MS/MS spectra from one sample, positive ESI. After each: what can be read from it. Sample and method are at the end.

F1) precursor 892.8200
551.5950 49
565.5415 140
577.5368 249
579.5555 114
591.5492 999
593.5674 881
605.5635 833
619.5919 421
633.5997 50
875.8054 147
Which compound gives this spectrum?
Ion formula probably C56H110NO6+. RT = 4252 s

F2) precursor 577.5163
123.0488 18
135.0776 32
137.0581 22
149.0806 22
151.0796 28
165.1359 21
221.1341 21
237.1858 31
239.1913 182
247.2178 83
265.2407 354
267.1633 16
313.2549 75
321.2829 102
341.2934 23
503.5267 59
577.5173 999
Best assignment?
Ion formula probably C37H69O4+. This scan alone may not settle the call. RT = 4255 s

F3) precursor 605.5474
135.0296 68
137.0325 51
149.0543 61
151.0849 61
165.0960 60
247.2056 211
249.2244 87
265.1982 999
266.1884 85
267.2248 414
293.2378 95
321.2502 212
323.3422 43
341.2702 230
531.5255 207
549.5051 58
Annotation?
Ion formula probably C39H73O4+. This scan alone may not settle the call. RT = 4258 s

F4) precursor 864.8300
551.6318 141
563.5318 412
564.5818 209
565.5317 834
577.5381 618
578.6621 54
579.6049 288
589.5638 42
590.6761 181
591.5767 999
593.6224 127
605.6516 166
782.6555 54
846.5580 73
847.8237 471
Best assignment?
The ion is C55H110NO5+. RT = 4260 s

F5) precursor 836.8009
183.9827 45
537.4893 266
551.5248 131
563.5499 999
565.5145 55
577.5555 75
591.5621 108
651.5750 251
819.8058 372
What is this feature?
The ion is C53H106NO5+. RT = 4264 s

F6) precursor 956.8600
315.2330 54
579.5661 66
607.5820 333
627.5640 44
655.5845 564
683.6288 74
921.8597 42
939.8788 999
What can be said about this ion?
Ion formula probably C61H114NO6+. Much of the strong signal is not assigned to this ion. RT = 4269 s

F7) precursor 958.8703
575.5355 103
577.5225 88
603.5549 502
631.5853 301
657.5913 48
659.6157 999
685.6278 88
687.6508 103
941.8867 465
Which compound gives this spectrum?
Ion formula probably C61H116NO6+. This scan alone may not settle the call. RT = 4272 s.
Fragment ions: 687.6508: C45H85NO3+•; 685.6278: C42H85O6+; 659.6157: C40H83O6+; 575.5355: C38H71O3+

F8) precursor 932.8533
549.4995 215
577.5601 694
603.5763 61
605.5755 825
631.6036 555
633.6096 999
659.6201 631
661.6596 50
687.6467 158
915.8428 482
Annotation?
Ion formula probably C59H114NO6+. RT = 4273 s

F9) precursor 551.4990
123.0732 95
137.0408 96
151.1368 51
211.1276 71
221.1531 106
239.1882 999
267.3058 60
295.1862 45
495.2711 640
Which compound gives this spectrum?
The ion is C35H67O4+. This scan alone may not settle the call. RT = 4278 s

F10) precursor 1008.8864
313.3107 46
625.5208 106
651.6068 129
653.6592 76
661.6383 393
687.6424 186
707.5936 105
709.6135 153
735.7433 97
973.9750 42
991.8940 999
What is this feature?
Ion formula probably C65H118NO6+. RT = 4279 s

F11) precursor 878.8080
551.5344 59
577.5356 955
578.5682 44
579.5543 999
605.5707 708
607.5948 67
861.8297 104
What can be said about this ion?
Ion formula probably C55H108NO6+. This scan alone may not settle the call. RT = 4281 s.
Fragment ions: 551.5344: C36H71O3+

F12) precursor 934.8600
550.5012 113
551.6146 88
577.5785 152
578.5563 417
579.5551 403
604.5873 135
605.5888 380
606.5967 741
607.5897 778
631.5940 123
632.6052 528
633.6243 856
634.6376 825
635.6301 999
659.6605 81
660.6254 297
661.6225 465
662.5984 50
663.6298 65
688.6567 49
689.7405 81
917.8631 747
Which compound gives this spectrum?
Ion formula probably C59H114NO6+. What was isolated is the M+2 isotope of that ion. RT = 4283 s

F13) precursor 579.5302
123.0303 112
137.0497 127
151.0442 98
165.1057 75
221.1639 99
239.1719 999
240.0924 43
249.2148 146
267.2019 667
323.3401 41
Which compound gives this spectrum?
The ion is C37H71O4+. This scan alone may not settle the call. RT = 4290 s

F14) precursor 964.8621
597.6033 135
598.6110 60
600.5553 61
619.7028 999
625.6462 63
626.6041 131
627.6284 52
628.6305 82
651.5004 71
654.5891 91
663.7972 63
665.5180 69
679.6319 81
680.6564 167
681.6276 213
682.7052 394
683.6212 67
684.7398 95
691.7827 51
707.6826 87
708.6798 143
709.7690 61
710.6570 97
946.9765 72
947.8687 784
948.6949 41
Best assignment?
Ion formula probably C63H114NO5+. Another ion of the same compound would help confirm this. RT = 4292 s

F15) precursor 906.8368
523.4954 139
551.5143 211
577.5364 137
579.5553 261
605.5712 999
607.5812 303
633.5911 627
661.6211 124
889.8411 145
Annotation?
Ion formula probably C57H112NO6+. RT = 4293 s

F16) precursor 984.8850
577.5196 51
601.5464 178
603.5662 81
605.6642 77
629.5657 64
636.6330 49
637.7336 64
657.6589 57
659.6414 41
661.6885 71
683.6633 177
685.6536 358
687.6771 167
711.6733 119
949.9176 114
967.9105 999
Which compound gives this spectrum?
Ion formula probably C63H118NO6+. Much of the strong signal is not assigned to this ion. RT = 4295 s

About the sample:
Source: Homo sapiens
Acquired on: LTQ Orbitrap Velos
Preparation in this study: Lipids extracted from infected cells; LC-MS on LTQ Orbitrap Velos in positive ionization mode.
Treatment: mock infection
Method: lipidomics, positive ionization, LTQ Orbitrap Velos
Material: cells
Time: 0 h post-infection
Dose: MOI 5
Strain: 2B4
Study: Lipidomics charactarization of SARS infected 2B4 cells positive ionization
Keywords: proteomics
